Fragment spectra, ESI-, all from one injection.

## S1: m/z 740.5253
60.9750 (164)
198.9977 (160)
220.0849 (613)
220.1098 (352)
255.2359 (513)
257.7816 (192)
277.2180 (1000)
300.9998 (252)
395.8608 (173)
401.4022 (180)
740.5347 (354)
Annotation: Ion formula probably C41H75NO8P-. Retention time: 505 s. CE 40.

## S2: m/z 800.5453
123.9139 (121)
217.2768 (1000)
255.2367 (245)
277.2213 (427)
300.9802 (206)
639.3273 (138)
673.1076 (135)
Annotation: Ion formula probably C43H79NO10P-. Some main peaks are unassigned, so the spectrum may be mixed. Retention time: 505 s. CE 40.

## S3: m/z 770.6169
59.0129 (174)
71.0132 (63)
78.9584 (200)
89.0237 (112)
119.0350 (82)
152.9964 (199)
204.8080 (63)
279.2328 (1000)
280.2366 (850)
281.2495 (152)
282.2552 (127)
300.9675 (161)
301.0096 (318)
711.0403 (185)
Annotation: Ion formula probably C44H84NO9-. Some main peaks are unassigned, so the spectrum may be mixed. The spectrum may be mixed. Retention time: 503 s. CE 40.

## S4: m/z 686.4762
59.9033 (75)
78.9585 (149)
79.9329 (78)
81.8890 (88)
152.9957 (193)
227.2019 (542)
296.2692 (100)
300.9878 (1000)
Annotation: Ion formula probably C37H69NO8P-. Retention time: 502 s. CE 40.

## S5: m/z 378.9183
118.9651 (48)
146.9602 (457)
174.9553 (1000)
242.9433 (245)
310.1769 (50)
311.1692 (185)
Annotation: Likely inorganic or metal-containing ion. Retention time: 503 s. CE 40.

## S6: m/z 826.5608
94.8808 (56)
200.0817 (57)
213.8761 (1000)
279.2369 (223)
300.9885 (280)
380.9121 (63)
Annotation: Ion formula probably C45H81NO10P-. Some main peaks are unassigned, so the spectrum may be mixed. Retention time: 500 s. CE 40.

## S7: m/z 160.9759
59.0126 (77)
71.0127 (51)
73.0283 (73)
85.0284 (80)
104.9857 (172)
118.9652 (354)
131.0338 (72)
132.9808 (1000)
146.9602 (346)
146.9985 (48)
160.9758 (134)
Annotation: Neutral losses: CO to 132.9808, C2H2O to 118.9652. Retention time: 505 s. CE 40.

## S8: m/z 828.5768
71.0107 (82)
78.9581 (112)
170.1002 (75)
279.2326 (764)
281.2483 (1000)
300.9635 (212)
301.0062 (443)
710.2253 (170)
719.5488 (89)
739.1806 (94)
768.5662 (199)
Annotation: Ion formula probably C45H83NO10P-. Retention time: 504 s. CE 40.

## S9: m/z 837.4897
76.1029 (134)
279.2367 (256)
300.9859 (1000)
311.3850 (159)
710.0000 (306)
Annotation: Ion formula probably C43H75NaO12P-. Retention time: 502 s. CE 40.

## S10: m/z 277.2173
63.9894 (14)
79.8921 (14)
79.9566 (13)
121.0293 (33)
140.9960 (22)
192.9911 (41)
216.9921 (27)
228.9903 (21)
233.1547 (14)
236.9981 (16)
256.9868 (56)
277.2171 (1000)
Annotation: Composition C18H29O2-; not identified further. This scan alone may not settle the call. Retention time: 503 s. CE 40.

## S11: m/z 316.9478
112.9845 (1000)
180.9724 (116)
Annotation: Probably not a sample metabolite as such: salt cluster ion, C5HO6F6Na2-. Retention time: 502 s. CE 40.

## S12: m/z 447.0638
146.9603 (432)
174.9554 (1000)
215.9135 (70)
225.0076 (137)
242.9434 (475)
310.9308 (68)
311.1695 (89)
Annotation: Likely inorganic or metal-containing ion. The spectrum may be mixed. Retention time: 504 s. CE 40.

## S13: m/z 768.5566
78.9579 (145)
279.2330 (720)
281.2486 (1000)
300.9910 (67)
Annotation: Ion formula probably C43H79NO8P-. Another ion of the same compound would help confirm this. Retention time: 500 s. CE 40.

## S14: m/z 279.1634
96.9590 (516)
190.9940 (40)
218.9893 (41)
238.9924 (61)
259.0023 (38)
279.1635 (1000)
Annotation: Tentative formulas, best first: C13H27O4S- (38% of fragment height). Retention time: 500 s. CE 40.

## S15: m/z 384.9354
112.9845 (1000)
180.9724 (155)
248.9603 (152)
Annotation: Probably not a sample metabolite as such: salt cluster ion, C6O6F9Na2-. Retention time: 504 s. CE 40.

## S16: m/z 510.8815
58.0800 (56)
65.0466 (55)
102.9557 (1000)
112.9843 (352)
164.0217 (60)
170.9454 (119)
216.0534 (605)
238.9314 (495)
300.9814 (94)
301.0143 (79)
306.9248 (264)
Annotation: Likely inorganic or metal-containing ion. Retention time: 505 s. CE 40.

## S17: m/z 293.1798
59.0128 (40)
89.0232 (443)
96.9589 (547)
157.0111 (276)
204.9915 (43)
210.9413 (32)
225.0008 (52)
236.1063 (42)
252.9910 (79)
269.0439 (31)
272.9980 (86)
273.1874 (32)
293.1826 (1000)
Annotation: Tentative formulas, best first: C14H29O4S- (60% of fragment height). The spectrum may be mixed. Retention time: 504 s. CE 40.

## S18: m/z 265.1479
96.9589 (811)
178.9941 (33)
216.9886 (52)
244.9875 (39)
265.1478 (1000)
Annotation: Likely Dodecyl sulfate, CCCCCCCCCCCCOS(=O)(=O)O or a close isomer (C12H26O4S, [M-H]-). Class: Organic sulfuric acids and derivatives. Retention time: 503 s. CE 40.
Peaks:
96.9589 HO4S-
265.1478 C12H25O4S- precursor
Possible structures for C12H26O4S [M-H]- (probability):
Dodecyl sulfate, CCCCCCCCCCCCOS(=O)(=O)O, p=0.89
not listed, p=0.11

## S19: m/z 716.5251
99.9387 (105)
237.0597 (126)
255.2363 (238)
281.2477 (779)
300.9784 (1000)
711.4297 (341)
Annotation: Ion formula probably C39H75NO8P-. Retention time: 502 s. CE 40.

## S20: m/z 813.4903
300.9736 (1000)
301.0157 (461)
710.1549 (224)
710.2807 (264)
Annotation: Ion formula probably C43H74O12P-. Another ion of the same compound would help confirm this. Retention time: 502 s. CE 40.
Peaks:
300.9736 C10H6O9P-

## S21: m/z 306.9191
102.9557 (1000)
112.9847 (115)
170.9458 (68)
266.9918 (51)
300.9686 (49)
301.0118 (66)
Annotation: Likely inorganic or metal-containing ion. Retention time: 499 s. CE 40.

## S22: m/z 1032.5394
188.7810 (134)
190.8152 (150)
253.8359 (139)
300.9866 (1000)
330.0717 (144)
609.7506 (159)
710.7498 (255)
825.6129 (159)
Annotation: Tentatively Tomatine, CC1CCC2(NC1)OC1CC3C4CCC5CC(OC6OC(CO)C(OC7OC(CO)C(O)C(OC8OCC(O)C(O)C8O)C7OC7OC(CO)C(O)C(O)C7O)C(O)C6O)CCC5(C)C4CCC3(C)C1C2C or a related isomer (C50H83NO21, [M-H]-). Retention time: 502 s. CE 40.
Peaks:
300.9866 C3H9O16-
330.0717 C17H14O7-•
Possible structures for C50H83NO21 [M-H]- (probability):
Tomatine, CC1CCC2(NC1)OC1CC3C4CCC5CC(OC6OC(CO)C(OC7OC(CO)C(O)C(OC8OCC(O)C(O)C8O)C7OC7OC(CO)C(O)C(O)C7O)C(O)C6O)CCC5(C)C4CCC3(C)C1C2C, p=0.45
not listed, p=0.55

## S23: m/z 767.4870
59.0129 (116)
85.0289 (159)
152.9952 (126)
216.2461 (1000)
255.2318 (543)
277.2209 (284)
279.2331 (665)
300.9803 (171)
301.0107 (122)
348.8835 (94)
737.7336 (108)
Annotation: Ion formula probably C42H72O10P-. The spectrum may be mixed. Retention time: 499 s. CE 40.

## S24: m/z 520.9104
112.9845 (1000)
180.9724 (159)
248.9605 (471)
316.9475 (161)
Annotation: Likely inorganic or metal-containing ion. Retention time: 505 s. CE 40.

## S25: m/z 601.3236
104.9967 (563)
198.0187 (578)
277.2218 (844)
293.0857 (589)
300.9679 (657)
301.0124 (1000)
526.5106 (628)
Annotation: Ion formula probably C30H49O12-. This scan alone may not settle the call. Retention time: 502 s. CE 40.

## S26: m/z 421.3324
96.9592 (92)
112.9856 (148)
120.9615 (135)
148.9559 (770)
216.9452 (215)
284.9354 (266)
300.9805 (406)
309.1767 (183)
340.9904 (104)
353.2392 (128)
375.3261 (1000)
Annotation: Composition C26H45O4-; not identified further. Some main peaks are unassigned, so the spectrum may be mixed. Retention time: 501 s. CE 40.

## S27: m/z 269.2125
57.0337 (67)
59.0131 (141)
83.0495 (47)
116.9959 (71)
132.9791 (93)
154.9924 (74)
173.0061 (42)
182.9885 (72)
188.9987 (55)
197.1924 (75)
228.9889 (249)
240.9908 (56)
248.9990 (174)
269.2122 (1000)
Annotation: Unassigned. Retention time: 504 s. CE 40.

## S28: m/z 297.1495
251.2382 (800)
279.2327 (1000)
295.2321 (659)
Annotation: Ion formula probably C14H26NaO3S-. Another ion of the same compound would help confirm this. The spectrum may be mixed. Retention time: 502 s. CE 40.

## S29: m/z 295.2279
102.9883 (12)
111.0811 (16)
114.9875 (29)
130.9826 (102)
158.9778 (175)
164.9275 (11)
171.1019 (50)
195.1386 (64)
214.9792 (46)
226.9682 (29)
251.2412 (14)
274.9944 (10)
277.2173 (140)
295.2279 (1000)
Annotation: Not annotated. Retention time: 503 s. CE 40.

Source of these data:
Sample origin: Triticum aestivum
Instrument: Thermo Q Exactive HF-X Orbitrap
Study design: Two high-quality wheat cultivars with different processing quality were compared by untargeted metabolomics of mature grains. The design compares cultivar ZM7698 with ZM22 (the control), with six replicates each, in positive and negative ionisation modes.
Strain: Zhengmai 7698
Material: grain
Extract: 80% methanol
Method: negative polarity, C18
This injection: sample source: wheat grains
Data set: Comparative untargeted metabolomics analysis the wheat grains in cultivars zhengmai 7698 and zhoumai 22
